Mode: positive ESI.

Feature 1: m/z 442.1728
85.030:19 97.028:24 99.044:20[C5H7O2+] 103.039:39[C4H7O3+] 109.029:17[C6H5O2+] 127.039:100[C6H7O3+] 136.077:34[C8H10NO+] 145.050:26[C6H9O4+] 355.174:17 379.180:11 397.184:49 398.189:13 423.161:15 442.179:13
Interpretation: Ion formula probably C20H28NO10+. Eluted at 4.0 min.

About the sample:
Source given for the study: food metagenome
Mass spectrometer: maXis
Material: borage blue flower
Method: dilution 1x
Title: GFOP - subsets - Qemistree
Keywords: food, global foodomics
